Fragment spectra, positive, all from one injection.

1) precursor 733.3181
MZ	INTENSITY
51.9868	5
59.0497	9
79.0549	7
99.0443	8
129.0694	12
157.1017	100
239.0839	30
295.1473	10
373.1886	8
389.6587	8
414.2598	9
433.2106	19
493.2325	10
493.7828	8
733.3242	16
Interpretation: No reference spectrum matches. Formula: undetermined. Small ions: 157.1017 C12H13+, 99.0443 C5H7O2+, 79.0549 C6H7+, 59.0497 C3H7O+. RT 301 s.

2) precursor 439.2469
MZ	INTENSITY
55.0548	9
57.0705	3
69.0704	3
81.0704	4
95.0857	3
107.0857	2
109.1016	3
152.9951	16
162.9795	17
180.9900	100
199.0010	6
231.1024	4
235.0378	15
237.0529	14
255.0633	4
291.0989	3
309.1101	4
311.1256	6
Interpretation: Ion C20H40O8P+, likely [M+H]+ of C20H39O8P; structure open. RT 305 s.
Ranked candidates for C20H39O8P [M+H]+: CCCCOC(=O)C(CC(=O)OCCCCO)P(=O)(OCCCC)OCCCC (in silico) 0.12; CCCCOC(=O)C(CC(=O)OCC(O)CC)P(=O)(OCCCC)OCCCC (in silico) 0.03; none of these 0.85
Fragment ions: m/z 55.0548 C4H7+; m/z 152.9951 C3H6O5P+; m/z 162.9795 C4H4O5P+; m/z 180.9900 C4H6O6P+; m/z 199.0010 C4H8O7P+; m/z 235.0378 C8H12O6P+; m/z 237.0529 C8H14O6P+; m/z 311.1256 C12H24O7P+

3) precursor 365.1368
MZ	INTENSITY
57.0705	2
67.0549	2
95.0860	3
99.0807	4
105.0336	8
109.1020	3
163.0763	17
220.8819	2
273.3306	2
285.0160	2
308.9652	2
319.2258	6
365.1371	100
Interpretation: Tentatively Di(propylene glycol) dibenzoate, CC(COCC(C)OC(=O)c1ccccc1)OC(=O)c1ccccc1 (C20H22O5, [M+Na]+). RT 307 s.
Ranked candidates for C20H22O5 [M+Na]+: Di(propylene glycol) dibenzoate, CC(COCC(C)OC(=O)c1ccccc1)OC(=O)c1ccccc1 0.51; 3-(3-benzoyloxypropoxy)propyl benzoate, O=C(OCCCOCCCOC(=O)c1ccccc1)c1ccccc1 0.07; none of these 0.42
Fragment ions: m/z 57.0705 C4H9+; m/z 67.0549 C5H7+; m/z 95.0860 C7H11+; m/z 99.0807 C6H11O+; m/z 105.0336 C7H5O+; m/z 109.1020 C8H13+; m/z 163.0763 C10H11O2+; m/z 365.1371 C20H22NaO5+ (precursor)

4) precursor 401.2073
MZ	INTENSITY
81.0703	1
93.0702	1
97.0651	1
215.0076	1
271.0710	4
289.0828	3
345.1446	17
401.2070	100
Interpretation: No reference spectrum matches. Candidate ion formulas, none certain: C22H29N2O5+ 0.77. Top candidate: [M+H]+ of C22H28N2O5. If C22H29N2O5+: main product ions: 345.1446 C18H21N2O5+, 289.0828 C14H13N2O5+, 271.0710 C14H11N2O4+, 97.0651 C6H9O+. Precursor loses C4H8 to 345.1446. RT 308 s.

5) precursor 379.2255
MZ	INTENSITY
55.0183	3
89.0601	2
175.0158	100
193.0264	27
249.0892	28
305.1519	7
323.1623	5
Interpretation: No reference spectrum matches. Candidate ion formulas, none certain: C18H36O6P+ 0.44. RT 308 s.

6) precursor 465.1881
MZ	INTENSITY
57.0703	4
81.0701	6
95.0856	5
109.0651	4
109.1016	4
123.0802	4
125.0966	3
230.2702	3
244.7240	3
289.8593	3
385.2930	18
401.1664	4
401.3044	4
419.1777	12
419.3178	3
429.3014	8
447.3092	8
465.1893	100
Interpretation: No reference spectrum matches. Formula: undetermined. Small ions: 125.0966 C8H13O+, 109.1016 C8H13+, 109.0651 C7H9O+, 95.0856 C7H11+, 81.0701 C6H9+, 57.0703 C4H9+. RT 308 s.

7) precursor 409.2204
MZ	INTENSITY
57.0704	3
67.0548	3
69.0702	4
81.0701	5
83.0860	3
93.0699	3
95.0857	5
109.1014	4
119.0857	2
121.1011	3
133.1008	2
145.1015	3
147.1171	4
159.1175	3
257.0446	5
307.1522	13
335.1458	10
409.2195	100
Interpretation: Ion C20H34NaO7+, likely [M+Na]+ of C20H34O7; structure open. RT 311 s.
Fragment ions: m/z 57.0704 C4H9+; m/z 67.0548 C5H7+; m/z 69.0702 C5H9+; m/z 81.0701 C6H9+; m/z 83.0860 C6H11+; m/z 93.0699 C7H9+; m/z 95.0857 C7H11+; m/z 109.1014 C8H13+; m/z 119.0857 C9H11+; m/z 121.1011 C9H13+; m/z 133.1008 C10H13+; m/z 145.1015 C11H13+; m/z 147.1171 C11H15+; m/z 159.1175 C12H15+; m/z 307.1522 C15H24NaO5+; m/z 409.2195 C20H34NaO7+ (precursor)

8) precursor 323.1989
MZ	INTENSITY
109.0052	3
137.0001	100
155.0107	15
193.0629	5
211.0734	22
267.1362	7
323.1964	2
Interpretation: Likely butyl 3-dibutoxyphosphorylpropanoate, CCCCOC(=O)CCP(=O)(OCCCC)OCCCC (C15H31O5P, [M+H]+). Class: Organic phosphonic acids and derivatives. RT 312 s.
Ranked candidates for C15H31O5P [M+H]+: butyl 3-dibutoxyphosphorylpropanoate, CCCCOC(=O)CCP(=O)(OCCCC)OCCCC 0.73; none of these 0.27
Fragment ions: m/z 137.0001 C3H6O4P+; m/z 155.0107 C3H8O5P+; m/z 193.0629 C7H14O4P+; m/z 211.0734 C7H16O5P+; m/z 267.1362 C11H24O5P+ (C4H8 lost); m/z 323.1964 C15H32O5P+ (precursor)

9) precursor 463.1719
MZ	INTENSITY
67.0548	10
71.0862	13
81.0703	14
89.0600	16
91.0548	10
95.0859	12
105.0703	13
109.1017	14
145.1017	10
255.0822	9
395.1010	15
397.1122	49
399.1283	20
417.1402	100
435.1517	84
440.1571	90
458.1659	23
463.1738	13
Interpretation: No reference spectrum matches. Formula: undetermined. Small ions: 145.1017 C11H13+, 109.1017 C8H13+, 105.0703 C8H9+, 95.0859 C7H11+, 91.0548 C7H7+, 89.0600 C4H9O2+, 81.0703 C6H9+, 71.0862 C5H11+, 67.0548 C5H7+. RT 313 s.

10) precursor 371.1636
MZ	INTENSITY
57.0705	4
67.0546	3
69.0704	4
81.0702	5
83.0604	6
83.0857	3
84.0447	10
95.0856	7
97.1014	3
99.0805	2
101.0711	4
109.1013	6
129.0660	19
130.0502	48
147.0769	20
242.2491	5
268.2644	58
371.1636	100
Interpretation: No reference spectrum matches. Formula: undetermined. Small ions: 147.0769 C5H11N2O3+, 130.0502 C5H8NO3+, 129.0660 C5H9N2O2+, 109.1013 C8H13+, 101.0711 C4H9N2O+, 97.1014 C7H13+, 95.0856 C7H11+, 84.0447 C4H6NO+, 83.0604 C4H7N2+, 81.0702 C6H9+, 69.0704 C5H9+, 57.0705 C4H9+. RT 313 s.

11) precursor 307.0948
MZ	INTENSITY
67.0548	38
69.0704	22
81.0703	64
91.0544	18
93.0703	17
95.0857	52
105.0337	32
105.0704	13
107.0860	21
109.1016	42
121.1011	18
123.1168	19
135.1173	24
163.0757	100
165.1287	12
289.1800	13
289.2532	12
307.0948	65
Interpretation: Ion C17H16NaO4+, likely [M+Na]+ of C17H16O4; structure open. RT 314 s.
Ranked candidates for C17H16O4 [M+Na]+: CC(COC(=O)c1ccccc1)OC(=O)c1ccccc1 0.47; 3-benzoyloxypropyl benzoate, O=C(OCCCOC(=O)c1ccccc1)c1ccccc1 0.14; none of these 0.39
Fragment ions: m/z 67.0548 C5H7+; m/z 69.0704 C5H9+; m/z 81.0703 C6H9+; m/z 91.0544 C7H7+; m/z 93.0703 C7H9+; m/z 95.0857 C7H11+; m/z 105.0337 C7H5O+; m/z 105.0704 C8H9+; m/z 107.0860 C8H11+; m/z 121.1011 C9H13+; m/z 163.0757 C10H11O2+; m/z 307.0948 C17H16NaO4+ (precursor)

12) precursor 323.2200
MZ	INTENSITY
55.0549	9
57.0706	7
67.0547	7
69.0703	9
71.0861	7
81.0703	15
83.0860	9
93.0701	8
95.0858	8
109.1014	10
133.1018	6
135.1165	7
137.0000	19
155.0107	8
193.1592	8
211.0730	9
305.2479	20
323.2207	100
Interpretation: Tentative composition C17H32NaO4+. Another ion of the same compound would help confirm this. RT 315 s.
Fragment ions: m/z 55.0549 C4H7+; m/z 57.0706 C4H9+; m/z 67.0547 C5H7+; m/z 69.0703 C5H9+; m/z 71.0861 C5H11+; m/z 81.0703 C6H9+; m/z 83.0860 C6H11+; m/z 93.0701 C7H9+; m/z 95.0858 C7H11+; m/z 109.1014 C8H13+; m/z 133.1018 C10H13+; m/z 135.1165 C10H15+; m/z 193.1592 C13H21O+; m/z 323.2207 C17H32NaO4+ (precursor)

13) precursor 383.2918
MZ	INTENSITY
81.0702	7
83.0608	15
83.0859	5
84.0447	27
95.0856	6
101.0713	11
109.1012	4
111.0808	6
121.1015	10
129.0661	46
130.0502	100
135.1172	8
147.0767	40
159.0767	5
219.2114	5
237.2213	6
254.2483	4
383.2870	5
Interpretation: A weak lead: FA 16:1 amide of glutamine, C21H38N2O4, [M+H]+. RT 316 s.
Fragment ions: m/z 81.0702 C6H9+; m/z 83.0608 C4H7N2+; m/z 83.0859 C6H11+; m/z 84.0447 C4H6NO+; m/z 95.0856 C7H11+; m/z 101.0713 C4H9N2O+; m/z 109.1012 C8H13+; m/z 111.0808 C7H11O+; m/z 121.1015 C9H13+; m/z 129.0661 C5H9N2O2+; m/z 130.0502 C5H8NO3+; m/z 135.1172 C10H15+; m/z 147.0767 C5H11N2O3+; m/z 159.0767 C6H11N2O3+; m/z 219.2114 C16H27+; m/z 237.2213 C16H29O+; m/z 383.2870 C21H39N2O4+ (precursor)

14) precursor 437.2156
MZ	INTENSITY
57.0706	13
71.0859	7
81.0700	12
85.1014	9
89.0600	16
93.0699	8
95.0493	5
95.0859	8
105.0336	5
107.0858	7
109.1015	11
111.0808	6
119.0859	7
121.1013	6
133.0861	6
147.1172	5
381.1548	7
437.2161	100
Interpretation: Tentative composition C21H34NaO8+. This scan alone may not settle the call. RT 317 s.
Fragment ions: m/z 57.0706 C4H9+; m/z 71.0859 C5H11+; m/z 81.0700 C6H9+; m/z 85.1014 C6H13+; m/z 89.0600 C4H9O2+; m/z 93.0699 C7H9+; m/z 95.0493 C6H7O+; m/z 95.0859 C7H11+; m/z 105.0336 C7H5O+; m/z 107.0858 C8H11+; m/z 109.1015 C8H13+; m/z 111.0808 C7H11O+; m/z 119.0859 C9H11+; m/z 121.1013 C9H13+; m/z 133.0861 C6H13O3+; m/z 147.1172 C11H15+; m/z 437.2161 C21H34NaO8+ (precursor)

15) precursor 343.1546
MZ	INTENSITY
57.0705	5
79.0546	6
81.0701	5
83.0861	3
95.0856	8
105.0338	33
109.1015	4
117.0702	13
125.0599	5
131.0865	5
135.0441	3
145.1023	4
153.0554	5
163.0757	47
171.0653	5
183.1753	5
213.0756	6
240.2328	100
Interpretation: Tentative composition C20H23O5+. RT 318 s.

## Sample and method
Species: Homo sapiens
Instrument: Q Exactive
Preparation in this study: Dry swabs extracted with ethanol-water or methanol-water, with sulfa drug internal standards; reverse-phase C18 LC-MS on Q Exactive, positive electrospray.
This injection: clinical group: Staphylococcus aureus device infection; method: C18 reverse phase, positive ESI, Q Exactive; extract: ethanol-water (1:1); time: day 8; material: skin swab; treatment: bacteriophage therapy with antibiotics
Data set: Bacteriophage
Repository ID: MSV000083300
